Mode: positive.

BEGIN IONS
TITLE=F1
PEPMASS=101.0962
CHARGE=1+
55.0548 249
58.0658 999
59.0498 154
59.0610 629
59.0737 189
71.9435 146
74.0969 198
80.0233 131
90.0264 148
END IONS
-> Best ion formula, uncertain: C6H13O+. A better scan would help confirm this. Some main peaks are unassigned, so the spectrum may be mixed. Retention time: 11.2 min.

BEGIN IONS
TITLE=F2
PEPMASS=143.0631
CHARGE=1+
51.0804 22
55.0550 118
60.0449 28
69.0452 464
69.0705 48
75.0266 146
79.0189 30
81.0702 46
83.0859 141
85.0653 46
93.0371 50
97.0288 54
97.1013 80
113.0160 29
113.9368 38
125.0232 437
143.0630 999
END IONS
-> Best ion formula, uncertain: C6H11N2S+. This spectrum alone may not be enough to confirm it. Estimated probability 0.74. Retention time: 10.8 min.
Assigned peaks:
  m/z 143.0630 precursor
  m/z 113.0160 C4H5N2S+
  m/z 83.0859 C6H11+
  m/z 81.0702 C6H9+
  m/z 75.0266 C3H7S+
  m/z 69.0705 C5H9+
  m/z 69.0452 C3H5N2+
  m/z 55.0550 C4H7+
Chance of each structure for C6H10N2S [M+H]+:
  0.26 3-imidazol-1-ylpropane-1-thiol, SCCCn1ccnc1
  0.74 other

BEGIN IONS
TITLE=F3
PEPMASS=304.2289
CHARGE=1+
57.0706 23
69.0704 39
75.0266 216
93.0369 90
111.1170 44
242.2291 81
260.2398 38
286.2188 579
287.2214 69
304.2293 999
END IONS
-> Losses from the precursor: H2O to 286.2188. Low-mass fragments fit 111.1170 C8H15+, 69.0704 C5H9+. Candidate ion formulas, none certain: C16H34NO2S+ 0.45. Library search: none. Retention time: 11.2 min.

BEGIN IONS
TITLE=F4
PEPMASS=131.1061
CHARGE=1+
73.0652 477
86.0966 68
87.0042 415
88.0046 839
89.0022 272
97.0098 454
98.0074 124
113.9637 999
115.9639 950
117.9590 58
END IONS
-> C7H15O2+; most likely C7H14O2 as [M+H]+. No structure assigned. Some main peaks are unassigned, so the spectrum may be mixed. Retention time: 10.9 min.

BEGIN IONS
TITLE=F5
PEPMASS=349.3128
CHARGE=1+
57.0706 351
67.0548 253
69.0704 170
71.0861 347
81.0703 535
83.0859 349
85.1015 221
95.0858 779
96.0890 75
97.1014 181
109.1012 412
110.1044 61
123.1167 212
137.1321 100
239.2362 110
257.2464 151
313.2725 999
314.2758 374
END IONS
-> Likely the lipid MG 16:0 (C19H38O4, [M+NH4]+). What was isolated is the M+1 isotope of that ion. Estimated probability 0.81. Retention time: 11.2 min.

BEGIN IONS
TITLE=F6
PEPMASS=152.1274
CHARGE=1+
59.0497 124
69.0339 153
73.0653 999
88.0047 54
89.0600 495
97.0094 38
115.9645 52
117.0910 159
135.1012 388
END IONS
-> [M+NH4]+ of C6H14O3, probably 2-(2-Ethoxyethoxy)ethanol, CCOCCOCCO. Likely class: Organooxygen compounds. Estimated probability 0.78. Retention time: 11.1 min.
Assigned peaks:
  m/z 135.1012 C6H15O3+
  m/z 117.0910 C6H13O2+
  m/z 89.0600 C4H9O2+
  m/z 73.0653 C4H9O+ from *CCOCC
  m/z 69.0339 C4H5O+
  m/z 59.0497 C3H7O+
Chance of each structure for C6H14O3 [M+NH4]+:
  0.78 2-(2-Ethoxyethoxy)ethanol, CCOCCOCCO
  0.22 other

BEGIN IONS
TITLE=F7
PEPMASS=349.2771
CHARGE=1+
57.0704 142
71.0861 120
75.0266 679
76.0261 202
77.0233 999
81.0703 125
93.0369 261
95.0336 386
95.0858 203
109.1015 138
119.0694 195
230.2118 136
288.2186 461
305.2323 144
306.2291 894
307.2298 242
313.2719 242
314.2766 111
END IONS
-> Low-mass fragments fit 119.0694 C5H11O3+, 109.1015 C8H13+, 95.0858 C7H11+, 81.0703 C6H9+, 77.0233 C2H5O3+, 71.0861 C5H11+, 57.0704 C4H9+. No formula scored well. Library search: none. Retention time: 11.1 min.

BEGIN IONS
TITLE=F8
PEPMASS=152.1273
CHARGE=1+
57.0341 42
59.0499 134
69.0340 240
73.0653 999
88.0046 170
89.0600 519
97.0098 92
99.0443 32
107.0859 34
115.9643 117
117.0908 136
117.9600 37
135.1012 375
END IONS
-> [M+NH4]+ of C6H14O3, probably 2-(2-Ethoxyethoxy)ethanol, CCOCCOCCO. Likely class: Organooxygen compounds. Estimated probability 0.78. Retention time: 10.7 min.
Assigned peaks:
  m/z 135.1012 C6H15O3+
  m/z 117.0908 C6H13O2+
  m/z 89.0600 C4H9O2+
  m/z 73.0653 C4H9O+ from *CCOCC
  m/z 69.0340 C4H5O+
  m/z 59.0499 C3H7O+
  m/z 57.0341 C3H5O+
Chance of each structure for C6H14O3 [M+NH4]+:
  0.78 2-(2-Ethoxyethoxy)ethanol, CCOCCOCCO
  0.22 other

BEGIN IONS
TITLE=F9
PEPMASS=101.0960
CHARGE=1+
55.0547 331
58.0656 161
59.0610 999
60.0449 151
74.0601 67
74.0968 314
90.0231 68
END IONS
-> Best ion formula, uncertain: C6H13O+. A better scan would help confirm this. Some main peaks are unassigned, so the spectrum may be mixed. Retention time: 10.9 min.

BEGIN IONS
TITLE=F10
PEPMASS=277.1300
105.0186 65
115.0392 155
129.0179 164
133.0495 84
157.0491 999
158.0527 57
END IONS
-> Low-mass fragments fit 115.0392 C5H7O3+, 105.0186 C3H5O4+. No formula scored well. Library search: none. Retention time: 10.7 min.

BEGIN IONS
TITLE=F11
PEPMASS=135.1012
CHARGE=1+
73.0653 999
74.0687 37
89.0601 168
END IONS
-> [M+H]+ of C6H14O3, probably 2-(2-Ethoxyethoxy)ethanol, CCOCCOCCO. Likely class: Organooxygen compounds. Estimated probability 0.80. Retention time: 10.9 min.
Assigned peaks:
  m/z 89.0601 C4H9O2+
  m/z 73.0653 C4H9O+ from *CCOCC
Chance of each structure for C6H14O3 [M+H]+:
  0.80 2-(2-Ethoxyethoxy)ethanol, CCOCCOCCO
  0.20 other

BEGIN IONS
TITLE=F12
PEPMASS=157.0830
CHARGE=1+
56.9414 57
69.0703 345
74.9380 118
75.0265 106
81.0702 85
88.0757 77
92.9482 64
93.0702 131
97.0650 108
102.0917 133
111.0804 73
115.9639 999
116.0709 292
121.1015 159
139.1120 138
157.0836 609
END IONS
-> Ion formula C6H14NaO3+; adduct and structure open. This ion alone may not settle the call. Some main peaks are unassigned, so the spectrum may be mixed. Retention time: 10.8 min.

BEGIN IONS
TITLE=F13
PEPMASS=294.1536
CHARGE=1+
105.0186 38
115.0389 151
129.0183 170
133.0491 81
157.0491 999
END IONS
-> [M+NH4]+ of C12H20O7, probably Triethyl citrate, CCOC(=O)CC(O)(CC(=O)OCC)C(=O)OCC. Likely class: Carboxylic acids and derivatives. Estimated probability 0.88. Retention time: 11.0 min.
Assigned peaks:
  m/z 157.0491 C7H9O4+
  m/z 133.0491 C5H9O4+
  m/z 129.0183 C5H5O4+
  m/z 115.0389 C5H7O3+
Chance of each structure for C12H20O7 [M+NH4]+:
  0.88 Triethyl citrate, CCOC(=O)CC(O)(CC(=O)OCC)C(=O)OCC
  0.12 other

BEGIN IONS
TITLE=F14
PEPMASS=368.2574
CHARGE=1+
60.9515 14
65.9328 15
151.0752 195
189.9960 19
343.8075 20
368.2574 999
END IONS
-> Best ion formula, uncertain: C24H34NO2+. Estimated probability 0.88. Retention time: 11.0 min.
Assigned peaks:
  m/z 368.2574 precursor
  m/z 151.0752 C9H11O2+

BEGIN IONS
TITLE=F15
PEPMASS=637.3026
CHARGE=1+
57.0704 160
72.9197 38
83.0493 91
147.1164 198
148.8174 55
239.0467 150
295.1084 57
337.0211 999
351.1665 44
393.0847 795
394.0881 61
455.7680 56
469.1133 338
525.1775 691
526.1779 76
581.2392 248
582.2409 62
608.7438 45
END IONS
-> Best ion formula, uncertain: C33H51O8P2+. Estimated probability 0.77. Retention time: 10.9 min.
Assigned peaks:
  m/z 581.2392 C29H43O8P2+
  m/z 525.1775 C25H35O8P2+
  m/z 393.0847 C15H23O8P2+
  m/z 239.0467 C11H12O4P+
  m/z 147.1164 C11H15+
  m/z 83.0493 C5H7O+
  m/z 57.0704 C4H9+

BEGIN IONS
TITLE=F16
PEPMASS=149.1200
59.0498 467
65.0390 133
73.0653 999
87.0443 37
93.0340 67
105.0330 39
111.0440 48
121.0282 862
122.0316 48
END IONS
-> No formula scored well. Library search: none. Retention time: 10.7 min.

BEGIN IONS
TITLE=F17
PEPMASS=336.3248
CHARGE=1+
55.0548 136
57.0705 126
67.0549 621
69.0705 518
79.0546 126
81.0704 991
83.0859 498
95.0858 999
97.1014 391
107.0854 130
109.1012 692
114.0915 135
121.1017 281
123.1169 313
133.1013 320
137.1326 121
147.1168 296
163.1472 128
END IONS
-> C22H42NO+; most likely C22H41NO as [M+H]+. No structure assigned. Estimated probability 0.70. Retention time: 10.8 min.
Assigned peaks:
  m/z 163.1472 C12H19+
  m/z 147.1168 C11H15+
  m/z 137.1326 C10H17+
  m/z 133.1013 C10H13+
  m/z 123.1169 C9H15+
  m/z 121.1017 C9H13+
  m/z 114.0915 C6H12NO+
  m/z 109.1012 C8H13+
  m/z 107.0854 C8H11+
  m/z 97.1014 C7H13+
  m/z 95.0858 C7H11+
  m/z 83.0859 C6H11+
  m/z 81.0704 C6H9+
  m/z 79.0546 C6H7+
  m/z 69.0705 C5H9+
  m/z 67.0549 C5H7+
  m/z 57.0705 C4H9+
  m/z 55.0548 C4H7+

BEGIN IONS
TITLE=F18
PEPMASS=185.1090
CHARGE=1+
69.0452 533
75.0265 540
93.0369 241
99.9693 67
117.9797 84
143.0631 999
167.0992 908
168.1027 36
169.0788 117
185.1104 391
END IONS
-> Losses from the precursor: H2O to 167.0992, C3H6 to 143.0631. No formula scored well. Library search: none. Retention time: 10.9 min.

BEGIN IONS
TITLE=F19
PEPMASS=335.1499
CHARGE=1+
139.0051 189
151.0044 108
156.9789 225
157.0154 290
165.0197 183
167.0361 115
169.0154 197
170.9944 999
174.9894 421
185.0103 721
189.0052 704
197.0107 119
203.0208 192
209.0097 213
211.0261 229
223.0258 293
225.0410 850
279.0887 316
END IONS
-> Reads as nickel adduct ion (NiC16H27N3O+). Estimated probability 0.84. Retention time: 11.0 min.

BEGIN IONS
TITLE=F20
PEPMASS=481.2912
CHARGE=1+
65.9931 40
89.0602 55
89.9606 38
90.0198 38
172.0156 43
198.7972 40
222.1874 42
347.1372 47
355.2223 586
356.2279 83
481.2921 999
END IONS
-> C28H42NaO5+; most likely C28H42O5 as [M+Na]+. No structure assigned. Likely class: Prenol lipids. Estimated probability 0.80. Retention time: 11.0 min.
Assigned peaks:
  m/z 481.2921 precursor
  m/z 355.2223 C21H32NaO3+
Chance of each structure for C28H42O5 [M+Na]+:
  0.30 Chaxine B, CC(C)C(C)C=CC(C)C1CCC2C(=CC(=O)OC3(C)CCC(O)CC3=O)C(=O)CCC21C
  0.05 CC(C)C(C)C=CC(C)C1CCC2C(=CC(=O)OC3CCC(C)(O)C(=O)C3)C(=O)CCC21C
  0.65 other

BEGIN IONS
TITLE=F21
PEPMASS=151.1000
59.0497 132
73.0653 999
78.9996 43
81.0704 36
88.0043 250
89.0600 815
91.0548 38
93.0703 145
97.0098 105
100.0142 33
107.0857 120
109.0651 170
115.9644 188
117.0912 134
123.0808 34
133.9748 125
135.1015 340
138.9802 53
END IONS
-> Low-mass fragments fit 109.0651 C7H9O+, 107.0857 C8H11+, 93.0703 C7H9+. No formula scored well. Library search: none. Retention time: 10.7 min.

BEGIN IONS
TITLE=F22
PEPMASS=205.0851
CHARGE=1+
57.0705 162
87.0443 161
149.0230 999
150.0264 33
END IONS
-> Tentatively Monobutyl phthalate, CCCCOC(=O)c1ccccc1C(=O)O (C12H14O4, [M+H-H2O]+). Estimated probability 0.66. Retention time: 10.8 min.
Assigned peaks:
  m/z 149.0230 C8H5O3+
  m/z 87.0443 C4H7O2+
  m/z 57.0705 C4H9+
Chance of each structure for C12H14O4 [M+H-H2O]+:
  0.66 Monobutyl phthalate, CCCCOC(=O)c1ccccc1C(=O)O
  0.34 other

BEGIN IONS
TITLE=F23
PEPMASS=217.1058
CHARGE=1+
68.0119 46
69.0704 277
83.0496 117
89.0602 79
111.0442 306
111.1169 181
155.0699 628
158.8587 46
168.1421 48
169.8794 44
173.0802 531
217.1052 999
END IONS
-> Candidate ion formulas, none certain: C10H17O5+ 0.86. Top candidate: [M+H]+ of C10H16O5. If C10H17O5+: main product ions: 173.0802 C8H13O4+, 155.0699 C8H11O3+, 111.1169 C8H15+, 111.0442 C6H7O2+, 89.0602 C4H9O2+, 83.0496 C5H7O+, 69.0704 C5H9+. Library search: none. Retention time: 10.7 min.

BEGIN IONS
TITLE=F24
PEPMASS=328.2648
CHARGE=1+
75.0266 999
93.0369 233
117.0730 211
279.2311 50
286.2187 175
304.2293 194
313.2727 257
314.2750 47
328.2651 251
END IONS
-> Losses from the precursor: C3H6 to 286.2187. Candidate ion formulas, none certain: C19H38NOS+ 0.26. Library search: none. Retention time: 11.1 min.

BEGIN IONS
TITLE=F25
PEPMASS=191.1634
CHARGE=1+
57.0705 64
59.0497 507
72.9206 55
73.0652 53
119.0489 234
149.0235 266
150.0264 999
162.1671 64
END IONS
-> Best ion formula, uncertain: C10H23O3+. Some main peaks are unassigned, so the spectrum may be mixed. Retention time: 10.9 min.

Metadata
Listed for the study as a whole: Bacteria, Fungi
Instrument: Q Exactive Plus
Study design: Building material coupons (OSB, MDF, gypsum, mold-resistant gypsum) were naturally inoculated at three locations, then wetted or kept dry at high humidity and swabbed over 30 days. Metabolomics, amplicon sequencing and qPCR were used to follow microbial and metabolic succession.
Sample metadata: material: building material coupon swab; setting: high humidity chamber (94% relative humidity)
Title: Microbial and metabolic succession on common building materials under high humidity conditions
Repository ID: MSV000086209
